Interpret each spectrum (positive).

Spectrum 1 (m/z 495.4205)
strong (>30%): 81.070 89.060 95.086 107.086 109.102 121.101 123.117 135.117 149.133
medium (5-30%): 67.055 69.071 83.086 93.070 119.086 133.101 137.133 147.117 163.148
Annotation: Small ions: 163.148 C12H19+, 149.133 C11H17+, 137.133 C10H17+, 119.086 C9H11+, 109.102 C8H13+, 107.086 C8H11+, 95.086 C7H11+, 93.070 C7H9+, 89.060 C4H9O2+, 83.086 C6H11+, 81.070 C6H9+, 67.055 C5H7+. Possible markers: 89.060 (polyethylene glycol unit). Retention time: 493 s.

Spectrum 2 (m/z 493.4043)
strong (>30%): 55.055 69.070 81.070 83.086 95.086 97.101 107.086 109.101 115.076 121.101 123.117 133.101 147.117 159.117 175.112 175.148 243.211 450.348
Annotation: Small ions: 159.117 C12H15+, 115.076 C6H11O2+, 109.101 C8H13+, 107.086 C8H11+, 97.101 C7H13+, 95.086 C7H11+, 83.086 C6H11+, 81.070 C6H9+, 69.070 C5H9+. Retention time: 499 s.

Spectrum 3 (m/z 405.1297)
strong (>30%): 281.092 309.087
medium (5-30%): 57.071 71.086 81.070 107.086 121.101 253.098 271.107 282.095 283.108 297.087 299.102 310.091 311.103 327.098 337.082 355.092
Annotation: Small ions: 107.086 C8H11+, 81.070 C6H9+, 71.086 C5H11+. Retention time: 503 s.

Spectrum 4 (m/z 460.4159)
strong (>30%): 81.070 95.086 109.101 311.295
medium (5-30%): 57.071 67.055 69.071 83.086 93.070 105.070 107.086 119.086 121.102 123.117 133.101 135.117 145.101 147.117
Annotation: Small ions: 119.086 C9H11+, 109.101 C8H13+, 107.086 C8H11+, 105.070 C8H9+, 95.086 C7H11+, 93.070 C7H9+, 83.086 C6H11+, 81.070 C6H9+, 67.055 C5H7+. Retention time: 507 s.

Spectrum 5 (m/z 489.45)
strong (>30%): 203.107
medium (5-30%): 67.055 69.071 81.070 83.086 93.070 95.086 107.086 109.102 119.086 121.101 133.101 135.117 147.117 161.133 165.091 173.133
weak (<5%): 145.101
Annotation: C32H58NO2+; most likely C32H54O2 as [M+NH4]+. No structure assigned. The selected precursor is its M+1 isotope peak. Retention time: 512 s.

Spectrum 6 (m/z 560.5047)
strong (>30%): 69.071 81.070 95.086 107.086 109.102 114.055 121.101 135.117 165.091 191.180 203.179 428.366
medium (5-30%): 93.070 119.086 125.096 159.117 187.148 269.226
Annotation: Small ions: 159.117 C12H15+, 125.096 C8H13O+, 119.086 C9H11+, 114.055 C5H8NO2+, 109.102 C8H13+, 107.086 C8H11+, 95.086 C7H11+, 93.070 C7H9+, 81.070 C6H9+. Retention time: 514 s.

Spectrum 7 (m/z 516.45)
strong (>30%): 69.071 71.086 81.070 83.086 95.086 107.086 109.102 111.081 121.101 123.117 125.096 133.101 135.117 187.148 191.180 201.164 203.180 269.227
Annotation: Tentative composition C34H59O3+. The selected precursor is its M+1 isotope peak. Retention time: 514 s.

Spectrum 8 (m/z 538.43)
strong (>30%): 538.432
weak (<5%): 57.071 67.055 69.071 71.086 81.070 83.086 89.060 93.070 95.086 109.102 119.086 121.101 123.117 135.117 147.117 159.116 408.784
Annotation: Small ions: 119.086 C9H11+, 109.102 C8H13+, 95.086 C7H11+, 93.070 C7H9+, 81.070 C6H9+, 67.055 C5H7+. Retention time: 515 s.

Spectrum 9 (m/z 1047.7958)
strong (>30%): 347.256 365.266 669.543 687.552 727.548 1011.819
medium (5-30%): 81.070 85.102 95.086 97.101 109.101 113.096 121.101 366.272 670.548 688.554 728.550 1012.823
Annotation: Small ions: 113.096 C7H13O+, 109.101 C8H13+, 97.101 C7H13+, 95.086 C7H11+, 85.102 C6H13+, 81.070 C6H9+. Retention time: 516 s.

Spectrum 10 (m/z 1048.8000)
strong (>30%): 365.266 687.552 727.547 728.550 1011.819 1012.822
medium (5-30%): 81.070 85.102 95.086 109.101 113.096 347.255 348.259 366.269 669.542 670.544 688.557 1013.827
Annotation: Small ions: 113.096 C7H13O+, 109.101 C8H13+, 95.086 C7H11+, 85.102 C6H13+, 81.070 C6H9+. Retention time: 517 s.

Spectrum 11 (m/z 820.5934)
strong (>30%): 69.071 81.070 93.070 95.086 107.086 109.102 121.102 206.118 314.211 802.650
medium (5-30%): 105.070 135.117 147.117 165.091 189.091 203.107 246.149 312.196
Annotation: Small ions: 165.091 C10H13O2+, 109.102 C8H13+, 107.086 C8H11+, 105.070 C8H9+, 95.086 C7H11+, 93.070 C7H9+, 81.070 C6H9+, 69.071 C5H9+. Retention time: 519 s.

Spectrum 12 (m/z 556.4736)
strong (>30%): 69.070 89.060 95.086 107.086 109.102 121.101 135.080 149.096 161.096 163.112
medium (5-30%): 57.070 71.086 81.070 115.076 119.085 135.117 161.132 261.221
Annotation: Small ions: 163.112 C11H15O+, 161.132 C12H17+, 161.096 C11H13O+, 149.096 C10H13O+, 135.080 C9H11O+, 119.085 C9H11+, 115.076 C6H11O2+, 109.102 C8H13+, 107.086 C8H11+, 95.086 C7H11+, 89.060 C4H9O2+, 81.070 C6H9+, 71.086 C5H11+, 69.070 C5H9+, 57.070 C4H9+. Possible markers: 89.060 (polyethylene glycol unit). Retention time: 524 s.

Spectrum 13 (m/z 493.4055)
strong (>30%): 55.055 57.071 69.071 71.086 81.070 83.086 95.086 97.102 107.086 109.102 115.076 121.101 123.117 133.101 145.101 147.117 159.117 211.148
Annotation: Small ions: 159.117 C12H15+, 115.076 C6H11O2+, 109.102 C8H13+, 107.086 C8H11+, 97.102 C7H13+, 95.086 C7H11+, 83.086 C6H11+, 81.070 C6H9+, 69.071 C5H9+. Retention time: 525 s.

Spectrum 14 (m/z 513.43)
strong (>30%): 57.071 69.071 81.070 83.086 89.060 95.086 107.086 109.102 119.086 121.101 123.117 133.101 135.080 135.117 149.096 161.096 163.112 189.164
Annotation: Small ions: 163.112 C11H15O+, 149.096 C10H13O+, 135.080 C9H11O+, 119.086 C9H11+, 109.102 C8H13+, 107.086 C8H11+, 95.086 C7H11+, 89.060 C4H9O2+, 83.086 C6H11+, 81.070 C6H9+, 69.071 C5H9+. Possible markers: 89.060 (polyethylene glycol unit). Retention time: 525 s.

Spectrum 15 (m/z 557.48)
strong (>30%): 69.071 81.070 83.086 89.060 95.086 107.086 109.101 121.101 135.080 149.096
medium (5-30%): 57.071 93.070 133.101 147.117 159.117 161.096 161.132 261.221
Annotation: Small ions: 161.132 C12H17+, 159.117 C12H15+, 149.096 C10H13O+, 109.101 C8H13+, 107.086 C8H11+, 95.086 C7H11+, 93.070 C7H9+, 89.060 C4H9O2+, 83.086 C6H11+, 81.070 C6H9+, 69.071 C5H9+. Possible markers: 89.060 (polyethylene glycol unit). Retention time: 526 s.

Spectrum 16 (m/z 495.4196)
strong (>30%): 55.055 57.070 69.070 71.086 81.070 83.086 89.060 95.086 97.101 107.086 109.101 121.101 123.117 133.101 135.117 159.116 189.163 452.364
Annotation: Small ions: 109.101 C8H13+, 107.086 C8H11+, 97.101 C7H13+, 95.086 C7H11+, 89.060 C4H9O2+, 83.086 C6H11+, 81.070 C6H9+, 71.086 C5H11+, 69.070 C5H9+, 57.070 C4H9+. Possible markers: 89.060 (polyethylene glycol unit). Retention time: 529 s.

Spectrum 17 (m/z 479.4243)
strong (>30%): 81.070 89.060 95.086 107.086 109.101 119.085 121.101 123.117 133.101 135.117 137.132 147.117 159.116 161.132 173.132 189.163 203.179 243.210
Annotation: Small ions: 173.132 C13H17+, 137.132 C10H17+, 119.085 C9H11+, 109.101 C8H13+, 107.086 C8H11+, 95.086 C7H11+, 89.060 C4H9O2+, 81.070 C6H9+. Possible markers: 89.060 (polyethylene glycol unit). Retention time: 529 s.

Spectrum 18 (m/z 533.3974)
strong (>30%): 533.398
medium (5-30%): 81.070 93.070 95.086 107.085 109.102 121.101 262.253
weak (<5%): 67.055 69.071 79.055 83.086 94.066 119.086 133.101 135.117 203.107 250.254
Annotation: Small ions: 119.086 C9H11+, 109.102 C8H13+, 107.085 C8H11+, 95.086 C7H11+, 93.070 C7H9+, 83.086 C6H11+, 81.070 C6H9+, 79.055 C6H7+, 67.055 C5H7+. Retention time: 534 s.

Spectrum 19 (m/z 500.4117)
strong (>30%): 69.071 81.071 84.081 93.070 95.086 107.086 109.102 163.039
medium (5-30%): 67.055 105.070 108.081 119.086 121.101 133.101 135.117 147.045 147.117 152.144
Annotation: Small ions: 152.144 C10H18N+, 119.086 C9H11+, 109.102 C8H13+, 108.081 C7H10N+, 107.086 C8H11+, 105.070 C8H9+, 95.086 C7H11+, 93.070 C7H9+, 84.081 C5H10N+, 81.071 C6H9+, 67.055 C5H7+. Possible markers: 84.081 (lysine or pipecolate immonium). Retention time: 537 s.

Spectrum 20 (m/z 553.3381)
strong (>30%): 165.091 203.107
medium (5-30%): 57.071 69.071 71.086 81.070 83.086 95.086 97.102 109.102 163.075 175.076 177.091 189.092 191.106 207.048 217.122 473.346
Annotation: Small ions: 165.091 C10H13O2+, 109.102 C8H13+, 97.102 C7H13+, 95.086 C7H11+, 83.086 C6H11+, 81.070 C6H9+. Retention time: 543 s.

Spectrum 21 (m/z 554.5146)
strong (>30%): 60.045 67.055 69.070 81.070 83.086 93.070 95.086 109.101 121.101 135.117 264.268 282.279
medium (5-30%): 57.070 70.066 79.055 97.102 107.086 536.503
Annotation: Small ions: 109.101 C8H13+, 107.086 C8H11+, 97.102 C7H13+, 95.086 C7H11+, 93.070 C7H9+, 83.086 C6H11+, 81.070 C6H9+, 79.055 C6H7+, 70.066 C4H8N+, 69.070 C5H9+, 67.055 C5H7+, 57.070 C4H9+. Possible markers: 70.066 (proline immonium). Retention time: 545 s.

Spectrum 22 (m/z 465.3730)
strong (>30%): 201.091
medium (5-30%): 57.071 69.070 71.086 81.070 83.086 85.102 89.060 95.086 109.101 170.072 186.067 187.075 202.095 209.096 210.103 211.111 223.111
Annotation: Small ions: 109.101 C8H13+, 95.086 C7H11+, 89.060 C4H9O2+, 85.102 C6H13+, 83.086 C6H11+, 81.070 C6H9+, 71.086 C5H11+, 69.070 C5H9+. Retention time: 546 s.

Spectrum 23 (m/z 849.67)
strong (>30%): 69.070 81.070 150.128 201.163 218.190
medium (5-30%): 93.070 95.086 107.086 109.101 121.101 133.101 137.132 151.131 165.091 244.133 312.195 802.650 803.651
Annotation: Small ions: 150.128 C10H16N+, 137.132 C10H17+, 109.101 C8H13+, 107.086 C8H11+, 95.086 C7H11+, 93.070 C7H9+, 81.070 C6H9+, 69.070 C5H9+. Retention time: 555 s.

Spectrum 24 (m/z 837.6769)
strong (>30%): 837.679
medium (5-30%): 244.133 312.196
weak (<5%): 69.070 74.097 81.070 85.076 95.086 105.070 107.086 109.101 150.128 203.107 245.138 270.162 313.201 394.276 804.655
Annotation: Small ions: 150.128 C10H16N+, 109.101 C8H13+, 107.086 C8H11+, 105.070 C8H9+, 95.086 C7H11+, 85.076 C4H9N2+, 81.070 C6H9+, 74.097 C4H12N+, 69.070 C5H9+. Retention time: 555 s.

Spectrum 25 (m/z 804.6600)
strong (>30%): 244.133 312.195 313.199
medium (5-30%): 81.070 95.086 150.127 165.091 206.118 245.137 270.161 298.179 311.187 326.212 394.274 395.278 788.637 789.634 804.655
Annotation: Small ions: 95.086 C7H11+, 81.070 C6H9+. Retention time: 555 s.

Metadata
Organism: Euphorbiaceae
Mass spectrometer: Q-Exactive Plus
Preparation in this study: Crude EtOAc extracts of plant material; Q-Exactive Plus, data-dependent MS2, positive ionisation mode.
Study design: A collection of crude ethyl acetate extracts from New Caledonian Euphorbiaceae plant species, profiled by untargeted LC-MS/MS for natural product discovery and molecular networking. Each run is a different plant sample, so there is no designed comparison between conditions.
Extract: ethyl acetate
Material: plant crude extract
Setting: New Caledonia
Method: Q-Exactive Plus, ddMS2, positive mode
Study: New Caledonian Euphorbiaceae part1
